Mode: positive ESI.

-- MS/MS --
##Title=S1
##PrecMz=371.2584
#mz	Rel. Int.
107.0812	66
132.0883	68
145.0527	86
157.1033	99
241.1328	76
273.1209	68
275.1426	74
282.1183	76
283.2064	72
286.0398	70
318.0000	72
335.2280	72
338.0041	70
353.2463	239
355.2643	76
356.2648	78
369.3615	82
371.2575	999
Tentative composition C24H35O3+. RT 270 s.

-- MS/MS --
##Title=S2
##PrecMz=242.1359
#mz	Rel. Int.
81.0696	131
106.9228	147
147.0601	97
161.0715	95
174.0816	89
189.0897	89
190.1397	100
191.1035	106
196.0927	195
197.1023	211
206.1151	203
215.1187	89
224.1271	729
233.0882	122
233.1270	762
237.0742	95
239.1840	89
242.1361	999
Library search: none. No formula scored well. Precursor loses 2 H2O to 206.1151, C2H6O to 196.0927. RT 272 s.

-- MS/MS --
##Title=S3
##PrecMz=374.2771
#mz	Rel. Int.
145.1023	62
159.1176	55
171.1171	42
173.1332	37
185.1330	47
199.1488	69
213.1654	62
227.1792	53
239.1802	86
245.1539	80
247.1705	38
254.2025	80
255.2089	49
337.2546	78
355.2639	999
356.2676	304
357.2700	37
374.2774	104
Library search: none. No formula scored well. Small ions: 159.1176 C12H15+, 145.1023 C11H13+. RT 272 s.

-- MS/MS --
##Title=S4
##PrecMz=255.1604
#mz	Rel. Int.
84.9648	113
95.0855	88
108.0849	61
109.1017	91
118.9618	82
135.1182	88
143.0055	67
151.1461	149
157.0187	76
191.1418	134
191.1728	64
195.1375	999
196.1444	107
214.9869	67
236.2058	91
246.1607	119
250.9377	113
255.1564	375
Tentative composition C14H23O4+. A better scan would help confirm this. RT 259 s.
Peak formulas, by exact mass: 95.0855 C7H11+; 109.1017 C8H13+; 135.1182 C10H15+; 191.1418 C13H19O+ (loss of CH2O2 + H2O); 195.1375 C12H19O2+ (loss of C2H4O2); 255.1564 precursor

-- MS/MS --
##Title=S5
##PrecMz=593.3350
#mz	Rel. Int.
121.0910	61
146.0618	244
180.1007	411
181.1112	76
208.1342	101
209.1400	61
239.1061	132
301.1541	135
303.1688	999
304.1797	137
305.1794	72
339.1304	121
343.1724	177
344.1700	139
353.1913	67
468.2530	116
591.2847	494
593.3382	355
Likely formula C33H44N4O6 ([M+H]+, ion C33H45N4O6+). Class: Tetrapyrroles and derivatives. RT 280 s.
Ranked candidates for C33H44N4O6 [M+H]+: Urobilinogen, CCC1=C(C)C(Cc2[nH]c(Cc3[nH]c(CC4NC(=O)C(C)=C4CC)c(C)c3CCC(=O)O)c(CCC(=O)O)c2C)NC1=O (0.49); CCC1=C(C)C(Cc2[nH]c(Cc3[nH]c(CC4NC(=O)C(CC)=C4C)c(C)c3CCC(=O)O)c(CCC(=O)O)c2C)NC1=O (0.03); other (0.48)
Peak formulas, by exact mass: 208.1342 C12H18NO2+; 239.1061 C16H15O2+; 301.1541 C17H21N2O3+; 304.1797 C20H22N3+; 339.1304 C14H19N4O6+; 353.1913 C26H25O+; 593.3382 precursor

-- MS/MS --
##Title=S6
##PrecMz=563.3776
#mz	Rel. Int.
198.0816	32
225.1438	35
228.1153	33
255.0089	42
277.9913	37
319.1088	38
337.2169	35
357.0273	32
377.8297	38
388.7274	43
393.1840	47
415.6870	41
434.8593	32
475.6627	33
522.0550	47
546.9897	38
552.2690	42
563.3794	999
Tentative composition C27H56NaO10+. Another ion of the same compound would help confirm this. RT 275 s.

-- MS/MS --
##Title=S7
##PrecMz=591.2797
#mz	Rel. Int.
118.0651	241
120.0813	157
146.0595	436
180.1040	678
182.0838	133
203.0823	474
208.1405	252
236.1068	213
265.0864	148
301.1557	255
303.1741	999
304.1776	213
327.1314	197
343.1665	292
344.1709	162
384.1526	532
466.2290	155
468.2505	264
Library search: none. No formula scored well. Small ions: 120.0813 C8H10N+, 118.0651 C8H8N+. RT 280 s.

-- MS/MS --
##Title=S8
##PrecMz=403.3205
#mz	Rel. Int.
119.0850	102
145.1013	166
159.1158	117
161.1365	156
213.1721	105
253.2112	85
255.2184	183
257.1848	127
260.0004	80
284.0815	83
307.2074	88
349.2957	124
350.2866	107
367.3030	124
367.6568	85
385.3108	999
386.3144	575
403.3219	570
The ion is C26H43O3+. RT 267 s.

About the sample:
Sample origin: Homo sapiens
MS platform: impact
Material: feces
Time: day 24
Extract: ethanol-water (9:1)
Method: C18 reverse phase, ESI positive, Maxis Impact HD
Clinical group: healthy
Data set: Malawi Legume Study
